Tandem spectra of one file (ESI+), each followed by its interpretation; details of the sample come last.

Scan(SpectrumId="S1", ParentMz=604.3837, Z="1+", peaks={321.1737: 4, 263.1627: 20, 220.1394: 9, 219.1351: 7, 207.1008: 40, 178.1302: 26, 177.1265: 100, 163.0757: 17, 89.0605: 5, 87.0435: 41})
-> Likely Cc1cc(CCC(=O)OCCOCCOCCOC(=O)CCc2cc(C)c(O)c(C(C)(C)C)c2)cc(C(C)(C)C)c1O (C34H50O8, [M+NH4]+). Likely class: Benzene and substituted derivatives. (p = 0.83). Retention 6.6 min.
Ranked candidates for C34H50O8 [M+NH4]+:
- Cc1cc(CCC(=O)OCCOCCOCCOC(=O)CCc2cc(C)c(O)c(C(C)(C)C)c2)cc(C(C)(C)C)c1O: 0.83
- other: 0.17
Annotated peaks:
- 263.1627 = C16H23O3+
- 207.1008 = C12H15O3+
- 177.1265 = C12H17O+
- 163.0757 = C10H11O2+
- 87.0435 = C4H7O2+

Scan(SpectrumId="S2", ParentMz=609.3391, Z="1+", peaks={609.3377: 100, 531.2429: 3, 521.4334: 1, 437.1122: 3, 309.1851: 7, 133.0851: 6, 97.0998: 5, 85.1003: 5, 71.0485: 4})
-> Best ion formula, uncertain: C34H50NaO8+. This scan alone may not settle the call. (p = 0.77). Retention 6.6 min.
Annotated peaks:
- 609.3377 = precursor
- 309.1851 = C21H25O2+
- 85.1003 = C6H13+
- 71.0485 = C4H7O+

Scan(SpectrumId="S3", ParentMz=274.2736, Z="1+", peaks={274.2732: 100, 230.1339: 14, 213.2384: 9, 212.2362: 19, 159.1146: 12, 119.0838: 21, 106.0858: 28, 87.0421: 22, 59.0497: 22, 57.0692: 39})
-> The ion is C16H36NO2+. (p = 0.91). Retention 6.6 min.
Ranked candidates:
- Palmitic acid, CCCCCCCCCCCCCCCC(=O)O as [M+NH4]+: 0.30
- Methyl pentadecanoate, CCCCCCCCCCCCCCC(=O)OC as [M+NH4]+: 0.06
- Lauryldiethanolamine, CCCCCCCCCCCCN(CCO)CCO as [M+H]+: 0.05
- other: 0.59
Annotated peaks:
- 274.2732 = precursor
- 212.2362 = C14H30N+ (C2H6O2 lost)
- 106.0858 = C4H12NO2+
- 59.0497 = C3H7O+
- 57.0692 = C4H9+

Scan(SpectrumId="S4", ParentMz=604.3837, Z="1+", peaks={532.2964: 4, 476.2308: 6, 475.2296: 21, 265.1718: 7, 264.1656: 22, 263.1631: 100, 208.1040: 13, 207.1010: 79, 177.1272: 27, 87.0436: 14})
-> Likely Cc1cc(CCC(=O)OCCOCCOCCOC(=O)CCc2cc(C)c(O)c(C(C)(C)C)c2)cc(C(C)(C)C)c1O (C34H50O8, [M+NH4]+). Likely class: Benzene and substituted derivatives. (p = 0.73). Retention 6.7 min.
Ranked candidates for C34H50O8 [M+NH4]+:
- Cc1cc(CCC(=O)OCCOCCOCCOC(=O)CCc2cc(C)c(O)c(C(C)(C)C)c2)cc(C(C)(C)C)c1O: 0.73
- Cc1cc(O)c(C(C)(C)C)cc1CCC(=O)OCCOCCOCCOC(=O)CCc1cc(C(C)(C)C)c(O)cc1C: 0.05
- other: 0.22
Annotated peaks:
- 475.2296 = C26H35O8+
- 263.1631 = C16H23O3+
- 207.1010 = C12H15O3+
- 177.1272 = C12H17O+
- 87.0436 = C4H7O2+

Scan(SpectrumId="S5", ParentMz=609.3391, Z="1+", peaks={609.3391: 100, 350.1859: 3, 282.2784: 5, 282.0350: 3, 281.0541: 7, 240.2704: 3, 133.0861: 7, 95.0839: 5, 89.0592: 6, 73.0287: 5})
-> Best ion formula, uncertain: C34H50NaO8+. This scan alone may not settle the call. (p = 0.70). Retention 6.7 min.
Annotated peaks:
- 609.3391 = precursor
- 282.0350 = C10H11NaO8+•
- 73.0287 = C3H5O2+

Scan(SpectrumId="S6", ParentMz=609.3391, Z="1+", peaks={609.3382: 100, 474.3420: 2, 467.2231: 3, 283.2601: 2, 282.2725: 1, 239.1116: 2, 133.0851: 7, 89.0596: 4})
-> Best ion formula, uncertain: C34H50NaO8+. This scan alone may not settle the call. (p = 0.80). Retention 6.6 min.
Annotated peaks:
- 609.3382 = precursor
- 239.1116 = C9H19O7+

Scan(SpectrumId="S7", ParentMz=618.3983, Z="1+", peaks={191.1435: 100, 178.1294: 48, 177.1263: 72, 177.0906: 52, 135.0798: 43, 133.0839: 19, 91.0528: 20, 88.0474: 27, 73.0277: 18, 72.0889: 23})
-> Best ion formula, uncertain: C35H56NO8+. (p = 0.57). Retention 6.6 min.
Annotated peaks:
- 191.1435 = C13H19O+
- 177.1263 = C12H17O+
- 177.0906 = C11H13O2+
- 135.0798 = C9H11O+
- 73.0277 = C3H5O2+

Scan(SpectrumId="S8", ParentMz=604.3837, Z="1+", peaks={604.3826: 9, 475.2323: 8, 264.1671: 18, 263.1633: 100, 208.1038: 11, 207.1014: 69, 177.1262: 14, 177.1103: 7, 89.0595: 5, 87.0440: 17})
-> Likely Cc1cc(CCC(=O)OCCOCCOCCOC(=O)CCc2cc(C)c(O)c(C(C)(C)C)c2)cc(C(C)(C)C)c1O (C34H50O8, [M+NH4]+). Likely class: Benzene and substituted derivatives. (p = 0.73). Retention 6.6 min.
Ranked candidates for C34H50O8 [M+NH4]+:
- Cc1cc(CCC(=O)OCCOCCOCCOC(=O)CCc2cc(C)c(O)c(C(C)(C)C)c2)cc(C(C)(C)C)c1O: 0.73
- Cc1cc(O)c(C(C)(C)C)cc1CCC(=O)OCCOCCOCCOC(=O)CCc1cc(C(C)(C)C)c(O)cc1C: 0.05
- other: 0.22
Annotated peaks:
- 604.3826 = precursor
- 475.2323 = C26H35O8+
- 263.1633 = C16H23O3+
- 207.1014 = C12H15O3+
- 87.0440 = C4H7O2+

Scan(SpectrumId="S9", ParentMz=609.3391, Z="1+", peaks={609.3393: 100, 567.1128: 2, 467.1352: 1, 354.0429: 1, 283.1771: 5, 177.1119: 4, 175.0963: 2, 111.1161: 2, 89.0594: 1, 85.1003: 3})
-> Best ion formula, uncertain: C34H50NaO8+. This scan alone may not settle the call. (p = 0.80). Retention 6.6 min.
Annotated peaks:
- 609.3393 = precursor
- 175.0963 = C8H15O4+
- 111.1161 = C8H15+
- 85.1003 = C6H13+

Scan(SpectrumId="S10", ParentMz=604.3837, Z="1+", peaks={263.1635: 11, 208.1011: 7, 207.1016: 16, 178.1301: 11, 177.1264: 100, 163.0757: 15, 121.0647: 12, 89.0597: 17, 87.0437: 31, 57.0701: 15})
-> Likely Cc1cc(CCC(=O)OCCOCCOCCOC(=O)CCc2cc(C)c(O)c(C(C)(C)C)c2)cc(C(C)(C)C)c1O (C34H50O8, [M+NH4]+). (p = 0.81). Retention 6.6 min.
Ranked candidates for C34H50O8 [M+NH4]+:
- Cc1cc(CCC(=O)OCCOCCOCCOC(=O)CCc2cc(C)c(O)c(C(C)(C)C)c2)cc(C(C)(C)C)c1O: 0.81
- other: 0.19
Annotated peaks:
- 263.1635 = C16H23O3+
- 207.1016 = C12H15O3+
- 177.1264 = C12H17O+
- 163.0757 = C10H11O2+
- 121.0647 = C8H9O+
- 87.0437 = C4H7O2+
- 57.0701 = C4H9+

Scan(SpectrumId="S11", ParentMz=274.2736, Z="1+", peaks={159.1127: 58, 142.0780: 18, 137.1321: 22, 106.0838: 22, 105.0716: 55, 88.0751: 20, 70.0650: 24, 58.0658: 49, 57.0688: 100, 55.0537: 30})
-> Tentatively Lauryldiethanolamine, CCCCCCCCCCCCN(CCO)CCO or a related isomer (C16H35NO2, [M+H]+). (p = 0.52). Retention 6.6 min.
Ranked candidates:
- Lauryldiethanolamine, CCCCCCCCCCCCN(CCO)CCO as [M+H]+: 0.47
- Palmitic acid, CCCCCCCCCCCCCCCC(=O)O as [M+NH4]+: 0.12
- Methyl pentadecanoate, CCCCCCCCCCCCCCC(=O)OC as [M+NH4]+: 0.05
- other: 0.36
Annotated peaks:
- 137.1321 = C10H17+
- 88.0751 = C4H10NO+
- 70.0650 = C4H8N+
- 58.0658 = C3H8N+
- 57.0688 = C4H9+
- 55.0537 = C4H7+

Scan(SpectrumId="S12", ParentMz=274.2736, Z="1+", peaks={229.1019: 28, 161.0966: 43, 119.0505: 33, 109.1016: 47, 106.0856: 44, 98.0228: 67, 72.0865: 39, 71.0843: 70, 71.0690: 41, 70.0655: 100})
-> Best ion formula, uncertain: C16H36NO2+. Retention 6.6 min.

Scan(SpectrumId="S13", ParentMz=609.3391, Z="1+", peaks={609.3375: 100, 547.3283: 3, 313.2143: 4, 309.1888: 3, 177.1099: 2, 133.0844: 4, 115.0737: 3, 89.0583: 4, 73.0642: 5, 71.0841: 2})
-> Best ion formula, uncertain: C34H50NaO8+. This scan alone may not settle the call. Retention 6.6 min.

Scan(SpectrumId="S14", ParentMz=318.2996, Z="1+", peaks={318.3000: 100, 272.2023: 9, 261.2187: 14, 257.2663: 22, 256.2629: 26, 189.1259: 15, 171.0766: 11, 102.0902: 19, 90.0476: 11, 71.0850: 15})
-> The ion is C18H40NO3+. Retention 6.6 min.

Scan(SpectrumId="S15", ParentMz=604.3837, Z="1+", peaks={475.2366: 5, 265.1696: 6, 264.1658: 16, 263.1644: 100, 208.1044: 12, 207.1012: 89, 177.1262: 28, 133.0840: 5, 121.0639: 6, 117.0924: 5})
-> Tentatively Cc1cc(CCC(=O)OCCOCCOCCOC(=O)CCc2cc(C)c(O)c(C(C)(C)C)c2)cc(C(C)(C)C)c1O or a related isomer (C34H50O8, [M+NH4]+). This scan alone may not settle the call. (p = 0.69). Retention 6.6 min.
Ranked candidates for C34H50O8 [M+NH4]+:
- Cc1cc(CCC(=O)OCCOCCOCCOC(=O)CCc2cc(C)c(O)c(C(C)(C)C)c2)cc(C(C)(C)C)c1O: 0.31
- other: 0.69
Annotated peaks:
- 263.1644 = C16H23O3+
- 207.1012 = C12H15O3+
- 121.0639 = C8H9O+

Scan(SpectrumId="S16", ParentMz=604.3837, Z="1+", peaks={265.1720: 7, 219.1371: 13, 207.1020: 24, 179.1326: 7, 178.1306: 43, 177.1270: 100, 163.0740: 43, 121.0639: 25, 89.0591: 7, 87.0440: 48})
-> Likely Cc1cc(CCC(=O)OCCOCCOCCOC(=O)CCc2cc(C)c(O)c(C(C)(C)C)c2)cc(C(C)(C)C)c1O (C34H50O8, [M+NH4]+). (p = 0.82). Retention 6.7 min.
Ranked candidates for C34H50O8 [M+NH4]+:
- Cc1cc(CCC(=O)OCCOCCOCCOC(=O)CCc2cc(C)c(O)c(C(C)(C)C)c2)cc(C(C)(C)C)c1O: 0.82
- other: 0.18
Annotated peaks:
- 219.1371 = C14H19O2+
- 207.1020 = C12H15O3+
- 177.1270 = C12H17O+
- 121.0639 = C8H9O+
- 87.0440 = C4H7O2+

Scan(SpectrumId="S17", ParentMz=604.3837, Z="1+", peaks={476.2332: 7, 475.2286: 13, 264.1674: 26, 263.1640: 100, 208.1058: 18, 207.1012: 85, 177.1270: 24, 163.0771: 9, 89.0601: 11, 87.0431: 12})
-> Likely Cc1cc(CCC(=O)OCCOCCOCCOC(=O)CCc2cc(C)c(O)c(C(C)(C)C)c2)cc(C(C)(C)C)c1O (C34H50O8, [M+NH4]+). (p = 0.73). Retention 6.7 min.
Ranked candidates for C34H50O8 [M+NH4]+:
- Cc1cc(CCC(=O)OCCOCCOCCOC(=O)CCc2cc(C)c(O)c(C(C)(C)C)c2)cc(C(C)(C)C)c1O: 0.73
- Cc1cc(O)c(C(C)(C)C)cc1CCC(=O)OCCOCCOCCOC(=O)CCc1cc(C(C)(C)C)c(O)cc1C: 0.05
- other: 0.22
Annotated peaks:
- 263.1640 = C16H23O3+
- 207.1012 = C12H15O3+
- 177.1270 = C12H17O+
- 87.0431 = C4H7O2+

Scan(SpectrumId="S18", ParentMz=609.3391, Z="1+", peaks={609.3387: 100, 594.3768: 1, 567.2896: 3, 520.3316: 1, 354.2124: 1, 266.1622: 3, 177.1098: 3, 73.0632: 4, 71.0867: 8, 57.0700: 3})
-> Best ion formula, uncertain: C34H50NaO8+. This scan alone may not settle the call. Retention 6.7 min.

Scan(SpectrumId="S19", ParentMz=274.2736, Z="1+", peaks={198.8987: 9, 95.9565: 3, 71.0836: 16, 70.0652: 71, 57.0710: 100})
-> Likely formula C16H35NO2 ([M+H]+, ion C16H36NO2+). Retention 6.6 min.

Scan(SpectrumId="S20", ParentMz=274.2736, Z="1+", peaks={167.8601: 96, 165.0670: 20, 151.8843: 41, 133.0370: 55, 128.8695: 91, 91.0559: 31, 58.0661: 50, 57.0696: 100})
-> The ion is C16H36NO2+. Some main peaks are unassigned, so the spectrum may be mixed. Retention 6.7 min.

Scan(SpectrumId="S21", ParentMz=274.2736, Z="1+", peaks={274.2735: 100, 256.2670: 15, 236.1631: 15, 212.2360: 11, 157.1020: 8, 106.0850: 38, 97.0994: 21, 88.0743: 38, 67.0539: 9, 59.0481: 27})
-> Likely formula C16H35NO2 ([M+H]+, ion C16H36NO2+). Retention 6.6 min.

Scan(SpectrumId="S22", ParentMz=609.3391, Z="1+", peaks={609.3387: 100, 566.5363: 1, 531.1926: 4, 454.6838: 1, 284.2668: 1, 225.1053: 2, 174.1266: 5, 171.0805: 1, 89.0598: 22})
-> Best ion formula, uncertain: C34H50NaO8+. This scan alone may not settle the call. (p = 0.80). Retention 6.6 min.
Annotated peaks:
- 609.3387 = precursor
- 171.0805 = C12H11O+

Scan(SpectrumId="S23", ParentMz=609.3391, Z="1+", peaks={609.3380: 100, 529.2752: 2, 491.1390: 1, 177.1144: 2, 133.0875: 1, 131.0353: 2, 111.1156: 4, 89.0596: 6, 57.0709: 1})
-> Best ion formula, uncertain: C34H50NaO8+. This scan alone may not settle the call. Retention 6.6 min.

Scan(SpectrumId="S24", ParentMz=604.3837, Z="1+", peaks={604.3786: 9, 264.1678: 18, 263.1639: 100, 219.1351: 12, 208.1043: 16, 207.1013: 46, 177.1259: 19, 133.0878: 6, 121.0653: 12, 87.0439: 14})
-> Likely Cc1cc(CCC(=O)OCCOCCOCCOC(=O)CCc2cc(C)c(O)c(C(C)(C)C)c2)cc(C(C)(C)C)c1O (C34H50O8, [M+NH4]+). (p = 0.73). Retention 6.7 min.
Ranked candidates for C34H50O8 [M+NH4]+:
- Cc1cc(CCC(=O)OCCOCCOCCOC(=O)CCc2cc(C)c(O)c(C(C)(C)C)c2)cc(C(C)(C)C)c1O: 0.73
- Cc1cc(O)c(C(C)(C)C)cc1CCC(=O)OCCOCCOCCOC(=O)CCc1cc(C(C)(C)C)c(O)cc1C: 0.05
- other: 0.22
Annotated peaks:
- 604.3786 = precursor
- 263.1639 = C16H23O3+
- 207.1013 = C12H15O3+
- 121.0653 = C8H9O+
- 87.0439 = C4H7O2+

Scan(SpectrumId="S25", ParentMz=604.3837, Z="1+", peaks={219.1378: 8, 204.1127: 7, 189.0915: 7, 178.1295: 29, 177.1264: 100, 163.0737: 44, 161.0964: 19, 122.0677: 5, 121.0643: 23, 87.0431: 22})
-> Likely Cc1cc(CCC(=O)OCCOCCOCCOC(=O)CCc2cc(C)c(O)c(C(C)(C)C)c2)cc(C(C)(C)C)c1O (C34H50O8, [M+NH4]+). (p = 0.71). Retention 6.6 min.
Ranked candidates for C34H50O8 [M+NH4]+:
- Cc1cc(CCC(=O)OCCOCCOCCOC(=O)CCc2cc(C)c(O)c(C(C)(C)C)c2)cc(C(C)(C)C)c1O: 0.71
- Cc1cc(CCC(=O)OCCOCCOCCOC(=O)CCc2cc(C)c(O)c(C(C)(C)C)c2)cc(CC(C)C)c1O: 0.03
- other: 0.26
Annotated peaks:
- 219.1378 = C14H19O2+
- 189.0915 = C12H13O2+
- 177.1264 = C12H17O+
- 161.0964 = C11H13O+
- 121.0643 = C8H9O+
- 87.0431 = C4H7O2+

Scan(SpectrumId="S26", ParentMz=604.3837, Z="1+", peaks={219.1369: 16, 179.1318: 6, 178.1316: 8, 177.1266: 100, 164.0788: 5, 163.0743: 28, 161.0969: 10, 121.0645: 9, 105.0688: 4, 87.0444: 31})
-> Likely Cc1cc(CCC(=O)OCCOCCOCCOC(=O)CCc2cc(C)c(O)c(C(C)(C)C)c2)cc(C(C)(C)C)c1O (C34H50O8, [M+NH4]+). (p = 0.71). Retention 6.7 min.
Ranked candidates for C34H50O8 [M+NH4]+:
- Cc1cc(CCC(=O)OCCOCCOCCOC(=O)CCc2cc(C)c(O)c(C(C)(C)C)c2)cc(C(C)(C)C)c1O: 0.71
- Cc1cc(CCC(=O)OCCOCCOCCOC(=O)CCc2cc(C)c(O)c(C(C)(C)C)c2)cc(CC(C)C)c1O: 0.03
- other: 0.26
Annotated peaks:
- 219.1369 = C14H19O2+
- 177.1266 = C12H17O+
- 163.0743 = C10H11O2+
- 161.0969 = C11H13O+
- 121.0645 = C8H9O+
- 87.0444 = C4H7O2+

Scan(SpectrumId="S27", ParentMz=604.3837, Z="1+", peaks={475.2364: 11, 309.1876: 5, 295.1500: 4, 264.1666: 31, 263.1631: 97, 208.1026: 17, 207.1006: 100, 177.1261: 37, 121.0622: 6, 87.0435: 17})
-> Likely Cc1cc(CCC(=O)OCCOCCOCCOC(=O)CCc2cc(C)c(O)c(C(C)(C)C)c2)cc(C(C)(C)C)c1O (C34H50O8, [M+NH4]+). Likely class: Benzene and substituted derivatives. (p = 0.73). Retention 6.6 min.
Ranked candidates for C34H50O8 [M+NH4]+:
- Cc1cc(CCC(=O)OCCOCCOCCOC(=O)CCc2cc(C)c(O)c(C(C)(C)C)c2)cc(C(C)(C)C)c1O: 0.73
- Cc1cc(O)c(C(C)(C)C)cc1CCC(=O)OCCOCCOCCOC(=O)CCc1cc(C(C)(C)C)c(O)cc1C: 0.05
- other: 0.22
Annotated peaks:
- 263.1631 = C16H23O3+
- 207.1006 = C12H15O3+
- 87.0435 = C4H7O2+

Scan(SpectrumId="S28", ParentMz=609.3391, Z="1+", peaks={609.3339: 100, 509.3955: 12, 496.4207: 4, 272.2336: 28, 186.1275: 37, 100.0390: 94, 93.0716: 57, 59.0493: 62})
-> Small ions: 100.0390 C4H6NO2+, 59.0493 C3H7O+. Retention 6.6 min.

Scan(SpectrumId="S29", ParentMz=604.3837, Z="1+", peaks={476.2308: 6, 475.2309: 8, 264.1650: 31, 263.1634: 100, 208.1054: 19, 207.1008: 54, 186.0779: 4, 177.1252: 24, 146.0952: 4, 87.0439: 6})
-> Tentatively Cc1cc(CCC(=O)OCCOCCOCCOC(=O)CCc2cc(C)c(O)c(C(C)(C)C)c2)cc(C(C)(C)C)c1O or a related isomer (C34H50O8, [M+NH4]+). This scan alone may not settle the call. (p = 0.68). Retention 6.6 min.
Ranked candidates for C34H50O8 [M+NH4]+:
- Cc1cc(CCC(=O)OCCOCCOCCOC(=O)CCc2cc(C)c(O)c(C(C)(C)C)c2)cc(C(C)(C)C)c1O: 0.31
- other: 0.69
Annotated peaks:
- 475.2309 = C26H35O8+
- 263.1634 = C16H23O3+
- 207.1008 = C12H15O3+
- 87.0439 = C4H7O2+

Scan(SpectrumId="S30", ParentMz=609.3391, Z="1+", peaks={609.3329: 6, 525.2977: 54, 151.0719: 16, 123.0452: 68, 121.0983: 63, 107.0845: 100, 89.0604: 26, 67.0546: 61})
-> Best ion formula, uncertain: C34H50NaO8+. (p = 0.62). Retention 6.6 min.
Annotated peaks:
- 609.3329 = precursor
- 151.0719 = C7H12NaO2+
- 107.0845 = C8H11+
- 67.0546 = C5H7+

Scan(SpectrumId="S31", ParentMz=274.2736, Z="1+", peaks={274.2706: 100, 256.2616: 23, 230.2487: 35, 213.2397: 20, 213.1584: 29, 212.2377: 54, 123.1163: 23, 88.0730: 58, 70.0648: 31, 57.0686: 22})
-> Small ions: 70.0648 C4H8N+. Often a marker: 70.0648 (proline immonium); isomers are possible. Retention 6.6 min.

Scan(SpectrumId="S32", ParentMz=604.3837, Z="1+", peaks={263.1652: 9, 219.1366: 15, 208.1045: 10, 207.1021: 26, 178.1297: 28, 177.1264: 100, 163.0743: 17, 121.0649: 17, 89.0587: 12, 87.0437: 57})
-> Likely Cc1cc(CCC(=O)OCCOCCOCCOC(=O)CCc2cc(C)c(O)c(C(C)(C)C)c2)cc(C(C)(C)C)c1O (C34H50O8, [M+NH4]+). (p = 0.83). Retention 6.7 min.
Ranked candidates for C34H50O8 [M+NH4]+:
- Cc1cc(CCC(=O)OCCOCCOCCOC(=O)CCc2cc(C)c(O)c(C(C)(C)C)c2)cc(C(C)(C)C)c1O: 0.83
- other: 0.17
Annotated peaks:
- 263.1652 = C16H23O3+
- 219.1366 = C14H19O2+
- 207.1021 = C12H15O3+
- 177.1264 = C12H17O+
- 163.0743 = C10H11O2+
- 121.0649 = C8H9O+
- 87.0437 = C4H7O2+

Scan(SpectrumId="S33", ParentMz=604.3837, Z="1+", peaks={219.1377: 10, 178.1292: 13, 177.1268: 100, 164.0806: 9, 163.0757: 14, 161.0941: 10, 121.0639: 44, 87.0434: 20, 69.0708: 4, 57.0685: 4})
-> Likely Cc1cc(CCC(=O)OCCOCCOCCOC(=O)CCc2cc(C)c(O)c(C(C)(C)C)c2)cc(C(C)(C)C)c1O (C34H50O8, [M+NH4]+). (p = 0.71). Retention 6.6 min.
Ranked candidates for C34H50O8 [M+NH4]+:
- Cc1cc(CCC(=O)OCCOCCOCCOC(=O)CCc2cc(C)c(O)c(C(C)(C)C)c2)cc(C(C)(C)C)c1O: 0.71
- Cc1cc(CCC(=O)OCCOCCOCCOC(=O)CCc2cc(C)c(O)c(C(C)(C)C)c2)cc(CC(C)C)c1O: 0.03
- other: 0.26
Annotated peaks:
- 219.1377 = C14H19O2+
- 177.1268 = C12H17O+
- 163.0757 = C10H11O2+
- 121.0639 = C8H9O+
- 87.0434 = C4H7O2+
- 69.0708 = C5H9+

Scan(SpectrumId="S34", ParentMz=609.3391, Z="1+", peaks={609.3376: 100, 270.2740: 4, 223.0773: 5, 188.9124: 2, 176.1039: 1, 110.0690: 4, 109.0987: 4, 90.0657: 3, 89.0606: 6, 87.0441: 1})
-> Best ion formula, uncertain: C34H50NaO8+. This scan alone may not settle the call. Retention 6.6 min.

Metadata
Species: Tunicata
Mass spectrometer: 6545 Q-TOF LC/MS
Study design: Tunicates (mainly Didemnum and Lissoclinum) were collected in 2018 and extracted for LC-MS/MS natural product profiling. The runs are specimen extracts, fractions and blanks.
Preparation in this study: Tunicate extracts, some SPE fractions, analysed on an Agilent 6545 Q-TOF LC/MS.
Sample: method: Agilent 6545 Q-TOF LC/MS; material: tunicate
Project: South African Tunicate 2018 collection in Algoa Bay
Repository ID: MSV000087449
